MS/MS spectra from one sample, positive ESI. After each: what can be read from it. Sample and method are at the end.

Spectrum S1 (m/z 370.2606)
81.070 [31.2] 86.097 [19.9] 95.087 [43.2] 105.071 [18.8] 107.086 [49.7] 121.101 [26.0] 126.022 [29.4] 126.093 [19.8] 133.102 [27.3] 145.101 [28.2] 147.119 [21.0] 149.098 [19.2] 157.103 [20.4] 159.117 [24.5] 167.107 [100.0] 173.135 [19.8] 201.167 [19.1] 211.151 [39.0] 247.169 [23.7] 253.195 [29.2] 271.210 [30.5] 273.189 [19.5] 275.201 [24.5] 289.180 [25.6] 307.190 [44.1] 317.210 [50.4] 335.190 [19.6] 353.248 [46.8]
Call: C20H36NO5+; most likely C20H32O5 as [M+NH4]+. No structure assigned. (p = 0.87). tR 3.3 min.

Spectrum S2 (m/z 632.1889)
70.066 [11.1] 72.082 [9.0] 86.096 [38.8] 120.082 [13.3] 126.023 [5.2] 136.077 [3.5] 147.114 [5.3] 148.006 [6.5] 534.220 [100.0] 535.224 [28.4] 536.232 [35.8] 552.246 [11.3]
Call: Low-mass fragments fit 86.096 C5H12N+, 72.082 C4H10N+, 70.066 C4H8N+. Often a marker: 86.096 (leucine or isoleucine immonium); isomers are possible. tR 3.3 min.

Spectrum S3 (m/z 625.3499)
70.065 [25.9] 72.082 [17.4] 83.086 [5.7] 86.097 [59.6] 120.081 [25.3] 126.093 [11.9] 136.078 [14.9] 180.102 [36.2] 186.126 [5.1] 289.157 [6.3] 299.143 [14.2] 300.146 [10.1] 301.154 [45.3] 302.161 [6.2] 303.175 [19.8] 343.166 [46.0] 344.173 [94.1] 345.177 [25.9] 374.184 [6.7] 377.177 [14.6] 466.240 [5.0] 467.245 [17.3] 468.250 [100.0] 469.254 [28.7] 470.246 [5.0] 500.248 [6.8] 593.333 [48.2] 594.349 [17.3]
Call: Low-mass fragments fit 120.081 C8H10N+, 86.097 C5H12N+, 83.086 C6H11+, 72.082 C4H10N+, 70.065 C4H8N+. Often a marker: 120.081 (phenylalanine immonium), 86.097 (leucine or isoleucine immonium), 70.065 (proline immonium); isomers are possible. tR 3.3 min.

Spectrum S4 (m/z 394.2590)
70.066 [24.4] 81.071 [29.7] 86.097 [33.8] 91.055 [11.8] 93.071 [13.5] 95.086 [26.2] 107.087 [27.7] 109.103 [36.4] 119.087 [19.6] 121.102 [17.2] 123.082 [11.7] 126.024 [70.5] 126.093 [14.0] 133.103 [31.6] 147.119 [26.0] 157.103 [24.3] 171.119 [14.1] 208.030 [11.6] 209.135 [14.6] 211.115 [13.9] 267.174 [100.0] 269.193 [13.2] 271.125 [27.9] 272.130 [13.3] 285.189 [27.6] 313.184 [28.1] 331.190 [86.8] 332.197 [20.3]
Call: Peaks explained: 331.190 C20H27O4+, 267.174 C19H23O+, 81.071 C6H9+. Tentative composition C22H36NO5+. tR 3.3 min.

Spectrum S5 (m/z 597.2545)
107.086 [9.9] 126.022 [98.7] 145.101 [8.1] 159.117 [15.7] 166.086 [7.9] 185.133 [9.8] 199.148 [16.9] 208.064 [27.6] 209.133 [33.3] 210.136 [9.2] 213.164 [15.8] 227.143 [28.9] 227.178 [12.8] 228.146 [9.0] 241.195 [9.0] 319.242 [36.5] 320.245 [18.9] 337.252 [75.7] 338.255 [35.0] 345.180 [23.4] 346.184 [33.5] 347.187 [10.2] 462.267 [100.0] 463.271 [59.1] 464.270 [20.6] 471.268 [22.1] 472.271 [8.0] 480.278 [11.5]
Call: [M+H]+ of C26H45NO10S2; a weak lead is 3-Sulfocholyltaurine, CC(CCC(=O)NCCS(=O)(=O)O)C1CCC2C3C(O)CC4CC(OS(=O)(=O)O)CCC4(C)C3CC(O)C12C or something close to it. Likely class: Steroids and steroid derivatives. The selected precursor is its M+1 isotope peak. (p = 0.51). tR 3.4 min.

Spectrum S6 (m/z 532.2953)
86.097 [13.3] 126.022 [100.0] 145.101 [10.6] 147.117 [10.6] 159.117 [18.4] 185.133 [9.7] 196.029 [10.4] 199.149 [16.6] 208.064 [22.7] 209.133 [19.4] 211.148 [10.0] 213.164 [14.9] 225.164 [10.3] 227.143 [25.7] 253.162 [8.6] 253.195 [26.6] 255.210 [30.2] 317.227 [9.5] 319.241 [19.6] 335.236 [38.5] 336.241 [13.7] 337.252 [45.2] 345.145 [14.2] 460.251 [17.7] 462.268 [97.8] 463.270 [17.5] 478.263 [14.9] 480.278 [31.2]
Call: C26H46NO8S+; most likely C26H45NO8S as [M+H]+. No structure assigned. This scan alone may not settle the call. (p = 0.91). tR 3.4 min.
Ranked candidates for C26H45NO8S [M+H]+: CC(CC(O)C(=O)NCCS(=O)(=O)O)C1CC(O)C2C3C(O)CC4CC(O)CCC4(C)C3CCC12C (0.08); CC(CC(O)C(=O)NCCS(=O)(=O)O)C1CCC2C3C(O)C(O)C4CC(O)CCC4(C)C3CCC12C (in silico) (0.07); other (0.85)

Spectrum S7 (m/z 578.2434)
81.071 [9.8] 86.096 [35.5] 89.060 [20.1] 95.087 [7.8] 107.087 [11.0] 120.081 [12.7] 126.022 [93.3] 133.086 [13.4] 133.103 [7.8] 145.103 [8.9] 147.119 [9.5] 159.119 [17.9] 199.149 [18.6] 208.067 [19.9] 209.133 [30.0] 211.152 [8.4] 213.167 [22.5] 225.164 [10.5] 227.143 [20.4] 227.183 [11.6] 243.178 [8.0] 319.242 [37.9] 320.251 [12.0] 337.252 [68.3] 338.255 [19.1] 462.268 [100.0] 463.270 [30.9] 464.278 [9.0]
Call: [M+H-H2O]+ of C26H45NO10S2; a weak lead is 3-Sulfocholyltaurine, CC(CCC(=O)NCCS(=O)(=O)O)C1CCC2C3C(O)CC4CC(OS(=O)(=O)O)CCC4(C)C3CC(O)C12C or something close to it. (p = 0.52). tR 3.4 min.
Ranked candidates: 3-Sulfocholyltaurine, CC(CCC(=O)NCCS(=O)(=O)O)C1CCC2C3C(O)CC4CC(OS(=O)(=O)O)CCC4(C)C3CC(O)C12C as [M+H-H2O]+ (0.20); CC(CCC(=O)NCCS(=O)(=O)O)C1CCC2C3C(OS(=O)(=O)O)CC4CC(O)CCC4(C)C3CC(O)C12C as [M+H-H2O]+ (0.07); CC(CCC(=O)NCCS(=O)(=O)O)C1CCC2C3C(O)C=C4CC(OS(=O)(=O)O)CCC4(C)C3CCC12C as [M+H]+ (0.06); other (0.67)

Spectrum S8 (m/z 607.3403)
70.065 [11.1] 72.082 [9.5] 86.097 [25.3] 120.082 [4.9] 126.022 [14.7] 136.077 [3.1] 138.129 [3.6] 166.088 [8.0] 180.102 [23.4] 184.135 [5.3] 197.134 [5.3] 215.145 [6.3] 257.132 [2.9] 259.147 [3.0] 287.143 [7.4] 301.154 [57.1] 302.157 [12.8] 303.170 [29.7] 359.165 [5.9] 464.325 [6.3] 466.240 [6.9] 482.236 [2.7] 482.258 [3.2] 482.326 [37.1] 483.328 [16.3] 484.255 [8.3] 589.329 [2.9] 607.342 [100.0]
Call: Low-mass fragments fit 138.129 C9H16N+, 120.082 C8H10N+, 86.097 C5H12N+, 72.082 C4H10N+, 70.065 C4H8N+. Often a marker: 86.097 (leucine or isoleucine immonium), 70.065 (proline immonium); isomers are possible. tR 3.4 min.

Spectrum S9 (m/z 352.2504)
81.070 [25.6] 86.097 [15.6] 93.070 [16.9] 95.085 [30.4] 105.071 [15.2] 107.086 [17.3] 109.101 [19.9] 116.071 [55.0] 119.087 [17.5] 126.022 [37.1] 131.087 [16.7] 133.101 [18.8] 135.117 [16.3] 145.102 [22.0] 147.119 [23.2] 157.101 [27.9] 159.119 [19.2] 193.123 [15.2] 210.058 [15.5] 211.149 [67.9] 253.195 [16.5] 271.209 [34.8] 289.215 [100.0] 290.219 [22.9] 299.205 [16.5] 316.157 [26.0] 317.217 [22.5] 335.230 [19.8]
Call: Fragment formulas: 289.215 C19H29O2+, 157.101 C12H13+, 145.102 C11H13+, 109.101 C8H13+, 95.085 C7H11+, 81.070 C6H9+. Tentative composition C20H34NO4+. Much of the strong signal is not assigned to this ion. tR 3.4 min.

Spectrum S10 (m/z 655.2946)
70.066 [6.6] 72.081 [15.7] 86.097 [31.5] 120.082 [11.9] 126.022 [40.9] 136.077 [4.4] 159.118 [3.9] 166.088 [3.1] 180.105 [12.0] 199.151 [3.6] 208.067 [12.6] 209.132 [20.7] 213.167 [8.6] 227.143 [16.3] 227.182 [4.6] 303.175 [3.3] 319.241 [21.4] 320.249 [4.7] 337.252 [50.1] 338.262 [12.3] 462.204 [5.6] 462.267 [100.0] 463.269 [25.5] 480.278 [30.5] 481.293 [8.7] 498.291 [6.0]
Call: C28H51N2O11S2+; most likely C28H47NO11S2 as [M+NH4]+. No structure assigned. (p = 0.74). tR 3.4 min.

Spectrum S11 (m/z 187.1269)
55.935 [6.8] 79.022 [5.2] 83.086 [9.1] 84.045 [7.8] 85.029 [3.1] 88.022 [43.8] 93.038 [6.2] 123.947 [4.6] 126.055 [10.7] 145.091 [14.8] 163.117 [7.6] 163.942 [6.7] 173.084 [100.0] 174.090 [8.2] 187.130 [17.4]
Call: Tentative composition C9H19N2S+. The call may need more than this one scan. Much of the strong signal is not assigned to this ion. tR 3.4 min.

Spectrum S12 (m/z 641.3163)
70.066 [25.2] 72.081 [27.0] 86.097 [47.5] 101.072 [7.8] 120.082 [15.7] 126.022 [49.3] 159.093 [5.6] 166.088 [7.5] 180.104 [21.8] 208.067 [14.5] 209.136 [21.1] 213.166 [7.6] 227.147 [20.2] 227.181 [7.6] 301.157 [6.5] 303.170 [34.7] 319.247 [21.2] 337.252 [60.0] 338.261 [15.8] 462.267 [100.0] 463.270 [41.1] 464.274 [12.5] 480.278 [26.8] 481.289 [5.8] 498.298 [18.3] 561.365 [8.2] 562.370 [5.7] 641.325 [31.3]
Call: Low-mass fragments fit 101.072 C4H9N2O+, 86.097 C5H12N+, 72.081 C4H10N+, 70.066 C4H8N+. Often a marker: 86.097 (leucine or isoleucine immonium), 70.066 (proline immonium); isomers are possible. tR 3.4 min.

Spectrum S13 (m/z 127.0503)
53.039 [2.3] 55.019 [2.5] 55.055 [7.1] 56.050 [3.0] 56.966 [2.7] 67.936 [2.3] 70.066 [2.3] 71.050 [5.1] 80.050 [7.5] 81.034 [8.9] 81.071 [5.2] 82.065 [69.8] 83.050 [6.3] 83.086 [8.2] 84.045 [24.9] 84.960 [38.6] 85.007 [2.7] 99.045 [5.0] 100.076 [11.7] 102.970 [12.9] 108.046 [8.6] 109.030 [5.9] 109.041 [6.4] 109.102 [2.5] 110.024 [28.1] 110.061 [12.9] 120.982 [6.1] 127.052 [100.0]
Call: Mass differences fit NH3 to 110.024, HNCO to 84.045. Low-mass fragments fit 110.024 C5H4NO2+, 84.045 C4H6NO+, 83.050 C5H7O+, 80.050 C5H6N+, 55.055 C4H7+. Often a marker: 84.045 (glutamate or glutamine fragment); isomers are possible. tR 3.4 min.

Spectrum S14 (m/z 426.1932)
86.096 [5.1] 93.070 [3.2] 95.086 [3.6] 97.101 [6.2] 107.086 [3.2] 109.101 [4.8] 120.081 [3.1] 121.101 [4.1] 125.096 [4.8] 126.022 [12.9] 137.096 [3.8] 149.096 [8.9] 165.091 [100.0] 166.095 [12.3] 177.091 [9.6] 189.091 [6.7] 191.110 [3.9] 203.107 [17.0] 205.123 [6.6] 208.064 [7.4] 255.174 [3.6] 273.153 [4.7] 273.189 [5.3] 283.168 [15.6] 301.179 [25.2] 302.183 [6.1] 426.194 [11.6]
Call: Assigned ions: 301.179 C19H25O3+, 165.091 C10H13O2+. C21H32NO6S+; most likely C21H31NO6S as [M+H]+. No structure assigned. (p = 0.83). tR 3.4 min.

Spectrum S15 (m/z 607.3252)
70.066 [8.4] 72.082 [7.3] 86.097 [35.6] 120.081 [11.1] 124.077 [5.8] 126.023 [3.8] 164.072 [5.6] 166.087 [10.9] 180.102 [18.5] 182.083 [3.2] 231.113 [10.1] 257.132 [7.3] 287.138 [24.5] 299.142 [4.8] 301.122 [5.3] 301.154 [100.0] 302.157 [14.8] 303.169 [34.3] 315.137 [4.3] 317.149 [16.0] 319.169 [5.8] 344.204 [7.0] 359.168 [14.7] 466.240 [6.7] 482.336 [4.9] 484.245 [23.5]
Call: Low-mass fragments fit 120.081 C8H10N+, 86.097 C5H12N+, 72.082 C4H10N+, 70.066 C4H8N+. Often a marker: 86.097 (leucine or isoleucine immonium); isomers are possible. tR 3.5 min.

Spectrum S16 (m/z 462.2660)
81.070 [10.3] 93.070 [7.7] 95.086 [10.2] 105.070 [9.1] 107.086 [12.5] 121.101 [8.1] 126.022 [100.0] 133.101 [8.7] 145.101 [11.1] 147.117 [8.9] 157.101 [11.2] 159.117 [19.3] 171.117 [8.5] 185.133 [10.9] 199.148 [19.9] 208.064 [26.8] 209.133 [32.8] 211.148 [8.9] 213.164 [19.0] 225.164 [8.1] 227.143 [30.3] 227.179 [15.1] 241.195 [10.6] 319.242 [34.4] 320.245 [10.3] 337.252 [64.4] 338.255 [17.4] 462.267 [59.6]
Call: Main product ions: 337.252 C24H33O+, 319.242 C24H31+, 227.143 C16H19O+, 209.133 C16H17+, 208.064 C7H14NO4S+, 126.022 C2H8NO3S+. Tentative composition C26H40NO4S+. Possibly formed in the source. (p = 0.64). tR 3.5 min.

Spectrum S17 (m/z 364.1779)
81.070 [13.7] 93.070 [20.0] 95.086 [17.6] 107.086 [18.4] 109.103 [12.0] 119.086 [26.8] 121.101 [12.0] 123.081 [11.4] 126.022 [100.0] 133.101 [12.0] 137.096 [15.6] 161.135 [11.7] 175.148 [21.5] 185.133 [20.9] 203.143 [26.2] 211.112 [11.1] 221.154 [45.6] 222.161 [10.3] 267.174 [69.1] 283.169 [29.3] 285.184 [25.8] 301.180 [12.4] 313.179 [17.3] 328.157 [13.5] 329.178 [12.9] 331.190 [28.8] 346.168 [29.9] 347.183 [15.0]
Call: Assigned ions: 346.168 C16H28NO5S+, 221.154 C14H21O2+, 126.022 C2H8NO3S+, 119.086 C9H11+. Tentatively the lipid FA 14:2;O2 amide of taurine (C16H29NO6S, [M+H]+). (p = 0.66). tR 3.5 min.

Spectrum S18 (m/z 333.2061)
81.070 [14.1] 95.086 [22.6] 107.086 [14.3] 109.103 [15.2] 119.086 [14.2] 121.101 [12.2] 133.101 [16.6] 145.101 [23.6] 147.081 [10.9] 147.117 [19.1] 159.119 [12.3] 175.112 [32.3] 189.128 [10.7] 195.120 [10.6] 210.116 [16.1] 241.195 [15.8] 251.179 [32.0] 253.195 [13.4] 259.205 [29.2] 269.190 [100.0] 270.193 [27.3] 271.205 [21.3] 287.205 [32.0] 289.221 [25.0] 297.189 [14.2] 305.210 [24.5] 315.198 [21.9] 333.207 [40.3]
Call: Peaks explained: 269.190 C19H25O+, 259.205 C18H27O+, 251.179 C19H23+, 175.112 C12H15O+. C20H29O4+; most likely C20H28O4 as [M+H]+. No structure assigned. (p = 0.88). tR 3.5 min.
Ranked candidates for C20H28O4 [M+H]+: CC(C)(O)c1ccc2c(c1)C(O)CC1C(C)(C(=O)O)CCCC21C (0.05); 7beta,18-Dihydroxykaurenolide, C=C1CC23CC1CCC2C1(C)CCCC2(CO)C(=O)OC(C21)C3O (0.04); 9-Hydroxy-15-oxokaur-16-en-19-oic acid, C=C1C(=O)C23CCC4C(C)(C(=O)O)CCCC4(C)C2(O)CCC1C3 (0.03); other (0.88)

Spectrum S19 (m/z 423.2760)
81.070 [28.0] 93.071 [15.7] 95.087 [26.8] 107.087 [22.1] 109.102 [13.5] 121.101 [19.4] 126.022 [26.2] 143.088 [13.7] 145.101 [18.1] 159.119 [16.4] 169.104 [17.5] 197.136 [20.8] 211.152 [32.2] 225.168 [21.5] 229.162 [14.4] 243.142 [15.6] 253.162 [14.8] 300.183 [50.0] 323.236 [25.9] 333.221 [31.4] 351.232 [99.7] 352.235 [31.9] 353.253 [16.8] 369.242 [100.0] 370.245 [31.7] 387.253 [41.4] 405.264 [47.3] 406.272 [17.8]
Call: Mass differences fit H2O to 405.264. Low-mass fragments fit 145.101 C11H13+, 121.101 C9H13+, 95.087 C7H11+, 93.071 C7H9+, 81.070 C6H9+. tR 3.5 min.

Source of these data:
Organism or sample type: Mus musculus
Acquired on: Q-Exactive
Preparation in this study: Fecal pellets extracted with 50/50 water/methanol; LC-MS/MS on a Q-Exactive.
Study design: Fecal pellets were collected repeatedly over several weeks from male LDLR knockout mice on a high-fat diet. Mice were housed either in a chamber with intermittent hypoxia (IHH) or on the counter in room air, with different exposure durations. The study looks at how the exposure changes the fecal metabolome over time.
Time: collection 2
Material: feces
Latitude and longitude as deposited: 32.84 N, 117.26 W
Medium: high-fat diet
Cage: 6
Dose: 6 weeks
Setting: In chamber
Genotype: LDLR knockout
Treatment: intermittent hypoxia (IHH)
Extract: 50/50 water/methanol
Project: Mouse Fecal Metabolites
